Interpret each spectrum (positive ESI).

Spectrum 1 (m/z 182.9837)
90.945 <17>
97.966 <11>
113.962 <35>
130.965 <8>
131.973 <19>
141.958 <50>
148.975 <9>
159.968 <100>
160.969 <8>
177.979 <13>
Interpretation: Likely inorganic or metal-containing ion. (p = 0.80). tR 10.1 min.

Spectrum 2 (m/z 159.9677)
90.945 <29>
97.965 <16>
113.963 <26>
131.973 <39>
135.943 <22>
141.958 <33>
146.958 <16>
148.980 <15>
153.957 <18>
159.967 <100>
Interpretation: Likely inorganic or metal-containing ion. This scan alone may not settle the call. (p = 0.78). tR 10.1 min.

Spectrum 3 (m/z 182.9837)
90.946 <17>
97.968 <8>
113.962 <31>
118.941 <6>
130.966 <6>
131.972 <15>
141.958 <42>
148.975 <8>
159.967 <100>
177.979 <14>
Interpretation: Likely inorganic or metal-containing ion. (p = 0.80). tR 10.1 min.

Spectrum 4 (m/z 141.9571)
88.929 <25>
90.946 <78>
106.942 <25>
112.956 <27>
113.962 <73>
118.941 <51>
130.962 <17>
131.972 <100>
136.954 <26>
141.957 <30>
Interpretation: Likely inorganic or metal-containing ion. (p = 0.80). tR 10.1 min.

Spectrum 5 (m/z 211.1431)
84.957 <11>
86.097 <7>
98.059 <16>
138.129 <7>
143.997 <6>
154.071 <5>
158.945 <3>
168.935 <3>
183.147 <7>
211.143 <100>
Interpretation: [M+H]+ of C11H18N2O2; a weak lead is Cyclo(proline-leucine), CC(C)CC1NC(=O)C2CCCN2C1=O or something close to it. tR 10.1 min.

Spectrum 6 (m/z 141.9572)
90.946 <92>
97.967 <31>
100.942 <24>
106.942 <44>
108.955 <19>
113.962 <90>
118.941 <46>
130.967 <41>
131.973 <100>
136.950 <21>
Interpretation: Likely inorganic or metal-containing ion. (p = 0.80). tR 10.1 min.

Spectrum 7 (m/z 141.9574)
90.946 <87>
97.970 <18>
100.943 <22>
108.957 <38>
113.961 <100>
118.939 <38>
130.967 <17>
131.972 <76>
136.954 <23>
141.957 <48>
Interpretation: Likely inorganic or metal-containing ion. (p = 0.80). tR 10.2 min.

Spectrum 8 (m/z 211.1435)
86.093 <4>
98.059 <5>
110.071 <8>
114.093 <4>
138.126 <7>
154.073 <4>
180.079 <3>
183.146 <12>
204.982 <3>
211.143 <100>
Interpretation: Tentative composition C11H19N2O2+. tR 10.2 min.

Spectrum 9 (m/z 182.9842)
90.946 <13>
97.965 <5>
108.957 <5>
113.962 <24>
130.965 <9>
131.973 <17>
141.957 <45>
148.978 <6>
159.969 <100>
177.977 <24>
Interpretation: Likely inorganic or metal-containing ion. (p = 0.80). tR 10.2 min.

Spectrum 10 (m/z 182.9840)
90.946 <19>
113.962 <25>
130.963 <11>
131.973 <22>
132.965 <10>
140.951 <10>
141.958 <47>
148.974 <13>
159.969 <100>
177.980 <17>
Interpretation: Likely inorganic or metal-containing ion. (p = 0.80). tR 10.2 min.

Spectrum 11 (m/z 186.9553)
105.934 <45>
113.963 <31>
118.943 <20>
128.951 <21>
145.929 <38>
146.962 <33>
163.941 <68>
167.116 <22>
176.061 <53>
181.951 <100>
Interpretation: Likely inorganic or metal-containing ion. This scan alone may not settle the call. (p = 0.78). tR 10.2 min.

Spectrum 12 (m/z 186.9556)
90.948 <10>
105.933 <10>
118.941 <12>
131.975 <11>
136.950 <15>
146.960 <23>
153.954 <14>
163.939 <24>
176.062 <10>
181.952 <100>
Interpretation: Likely inorganic or metal-containing ion. (p = 0.80). tR 10.3 min.

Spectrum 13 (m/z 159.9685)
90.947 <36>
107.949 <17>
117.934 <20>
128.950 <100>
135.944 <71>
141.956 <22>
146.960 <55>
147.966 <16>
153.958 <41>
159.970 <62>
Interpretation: Likely inorganic or metal-containing ion. (p = 0.80). tR 10.3 min.

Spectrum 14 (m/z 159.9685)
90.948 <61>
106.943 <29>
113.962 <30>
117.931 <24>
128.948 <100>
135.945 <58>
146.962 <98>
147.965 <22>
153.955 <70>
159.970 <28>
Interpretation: Likely inorganic or metal-containing ion. (p = 0.80). tR 10.3 min.

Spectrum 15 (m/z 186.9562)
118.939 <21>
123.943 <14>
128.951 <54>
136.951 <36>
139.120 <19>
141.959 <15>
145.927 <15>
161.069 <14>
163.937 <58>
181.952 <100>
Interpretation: Likely inorganic or metal-containing ion. This scan alone may not settle the call. (p = 0.78). tR 10.3 min.

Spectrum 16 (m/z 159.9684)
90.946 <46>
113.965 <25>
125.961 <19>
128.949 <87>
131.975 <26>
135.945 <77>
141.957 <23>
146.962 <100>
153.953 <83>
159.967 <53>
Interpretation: Likely inorganic or metal-containing ion. (p = 0.80). tR 10.3 min.

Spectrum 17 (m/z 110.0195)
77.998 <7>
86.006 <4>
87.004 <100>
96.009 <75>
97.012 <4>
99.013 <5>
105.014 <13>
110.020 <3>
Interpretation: Likely magnesium adduct ion: MgC2H7O2Na+. (p = 0.81). tR 10.3 min.

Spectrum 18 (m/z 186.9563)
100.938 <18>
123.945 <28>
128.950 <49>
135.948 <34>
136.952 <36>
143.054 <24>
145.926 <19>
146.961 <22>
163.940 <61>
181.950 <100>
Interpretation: Likely inorganic or metal-containing ion. This scan alone may not settle the call. (p = 0.78). tR 10.3 min.

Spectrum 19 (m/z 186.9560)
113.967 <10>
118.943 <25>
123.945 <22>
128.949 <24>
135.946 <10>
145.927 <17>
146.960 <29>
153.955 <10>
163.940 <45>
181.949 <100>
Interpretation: Likely inorganic or metal-containing ion. (p = 0.80). tR 10.3 min.

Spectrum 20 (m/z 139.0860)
82.028 <3> C4H4NO+ loss of C3H7N
99.999 <4>
108.068 <4>
109.075 <14> C6H9N2+ loss of CH2O
110.085 <3>
111.967 <3>
112.021 <3>
118.938 <3>
121.076 <40> C7H9N2+ loss of H2O
139.086 <100> C7H11N2O+ (precursor)
Interpretation: Likely formula C7H10N2O ([M+H]+, ion C7H11N2O+). (p = 0.89). tR 10.3 min.
Chance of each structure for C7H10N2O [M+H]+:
  2-(3-methylpyrazin-2-yl)ethanol, Cc1nccnc1CCO, p=0.15
  2-(6-methylpyrazin-2-yl)ethanol, Cc1cncc(CCO)n1, p=0.15
  2-(5-methylpyrazin-2-yl)ethanol, Cc1cnc(CCO)cn1, p=0.05
  3-(2-methyl-1H-imidazol-5-yl)prop-2-en-1-ol, Cc1ncc(C=CCO)[nH]1, p=0.03
  none of these, p=0.62

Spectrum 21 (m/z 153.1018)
80.047 <6>
96.045 <6> C5H6NO+ loss of C3H7N
113.964 <10>
122.089 <6>
123.090 <31> C7H11N2+ loss of CH2O
129.977 <7>
134.083 <7>
135.091 <39> C8H11N2+ loss of H2O
148.980 <9>
153.102 <100> C8H13N2O+ (precursor)
Interpretation: Tentative composition C8H13N2O+. (p = 0.63). tR 10.3 min.
Chance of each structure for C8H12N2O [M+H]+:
  (3,5,6-trimethylpyrazin-2-yl)methanol, Cc1nc(C)c(CO)nc1C, p=0.05
  CCc1cnc(CCO)cn1 (in silico), p=0.04
  CCc1cncc(CCO)n1 (in silico), p=0.03
  none of these, p=0.88

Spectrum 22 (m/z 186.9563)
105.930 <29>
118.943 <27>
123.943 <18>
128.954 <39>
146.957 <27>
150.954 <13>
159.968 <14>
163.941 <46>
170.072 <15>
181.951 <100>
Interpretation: Likely inorganic or metal-containing ion. This scan alone may not settle the call. (p = 0.78). tR 10.3 min.

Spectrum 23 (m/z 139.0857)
80.040 <2>
99.949 <2>
109.033 <3>
109.075 <14> C6H9N2+ loss of CH2O
110.069 <3>
111.088 <2>
111.965 <2>
121.075 <28> C7H9N2+ loss of H2O
122.074 <4>
139.086 <100> C7H11N2O+ (precursor)
Interpretation: Likely formula C7H10N2O ([M+H]+, ion C7H11N2O+). This scan alone may not settle the call. (p = 0.81). tR 10.3 min.
Chance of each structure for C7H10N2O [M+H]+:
  3-(2-methyl-1H-imidazol-5-yl)prop-2-en-1-ol, Cc1ncc(C=CCO)[nH]1, p=0.07
  3-(5-methyl-1H-imidazol-4-yl)prop-2-en-1-ol, Cc1[nH]cnc1C=CCO, p=0.06
  none of these, p=0.87

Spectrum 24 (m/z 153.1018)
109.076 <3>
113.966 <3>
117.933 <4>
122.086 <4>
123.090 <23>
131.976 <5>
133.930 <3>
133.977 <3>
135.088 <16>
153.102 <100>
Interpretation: Tentative composition C8H13N2O+. tR 10.4 min.

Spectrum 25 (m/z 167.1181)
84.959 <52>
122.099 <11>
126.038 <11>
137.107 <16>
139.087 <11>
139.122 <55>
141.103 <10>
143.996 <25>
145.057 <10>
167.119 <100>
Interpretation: Likely formula C9H14N2O ([M+H]+, ion C9H15N2O+). tR 10.4 min.

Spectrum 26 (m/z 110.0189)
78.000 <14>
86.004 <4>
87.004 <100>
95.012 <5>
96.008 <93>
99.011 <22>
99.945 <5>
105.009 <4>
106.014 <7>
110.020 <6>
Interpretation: Likely magnesium adduct ion: MgC2H7O2Na+. (p = 0.81). tR 10.4 min.

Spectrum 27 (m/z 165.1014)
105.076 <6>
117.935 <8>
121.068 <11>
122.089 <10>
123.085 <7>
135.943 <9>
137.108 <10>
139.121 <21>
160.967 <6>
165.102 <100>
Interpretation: Ion formula C9H13N2O+; adduct and structure open. This scan alone may not settle the call. tR 10.4 min.

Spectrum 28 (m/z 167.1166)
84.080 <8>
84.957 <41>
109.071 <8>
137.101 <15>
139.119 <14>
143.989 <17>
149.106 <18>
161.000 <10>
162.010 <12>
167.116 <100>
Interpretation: Tentative composition C9H15N2O+. This scan alone may not settle the call. tR 10.4 min.

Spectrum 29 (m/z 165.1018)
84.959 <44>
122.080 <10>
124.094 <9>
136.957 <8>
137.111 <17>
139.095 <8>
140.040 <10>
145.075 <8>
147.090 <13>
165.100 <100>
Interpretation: Ion formula C9H13N2O+; adduct and structure open. This scan alone may not settle the call. tR 10.4 min.

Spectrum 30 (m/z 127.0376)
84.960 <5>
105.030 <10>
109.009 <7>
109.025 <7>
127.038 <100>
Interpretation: Tentative composition C6H7O3+. This scan alone may not settle the call. tR 10.4 min.

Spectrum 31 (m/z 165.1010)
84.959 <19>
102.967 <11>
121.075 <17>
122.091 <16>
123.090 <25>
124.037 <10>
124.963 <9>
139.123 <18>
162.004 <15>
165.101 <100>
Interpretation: Tentative composition C9H13N2O+. This scan alone may not settle the call. tR 10.4 min.

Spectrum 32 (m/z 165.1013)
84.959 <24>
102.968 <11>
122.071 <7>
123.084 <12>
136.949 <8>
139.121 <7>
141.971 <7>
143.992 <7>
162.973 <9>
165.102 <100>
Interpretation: Tentative composition C9H13N2O+. This scan alone may not settle the call. tR 10.5 min.

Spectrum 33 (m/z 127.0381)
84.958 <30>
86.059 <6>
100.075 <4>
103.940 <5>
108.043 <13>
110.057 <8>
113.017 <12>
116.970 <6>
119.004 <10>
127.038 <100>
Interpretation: Tentative composition C6H7O3+. This scan alone may not settle the call. tR 10.5 min.

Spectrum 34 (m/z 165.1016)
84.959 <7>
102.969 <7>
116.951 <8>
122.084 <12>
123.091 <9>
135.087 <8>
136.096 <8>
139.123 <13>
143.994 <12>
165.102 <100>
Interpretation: Tentative composition C9H13N2O+. This scan alone may not settle the call. tR 10.5 min.

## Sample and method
Species named by the depositors: Escherichia coli
Acquired on: maXis 4G
Run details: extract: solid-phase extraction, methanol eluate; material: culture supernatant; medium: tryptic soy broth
Dataset: AMG Bloom Attack
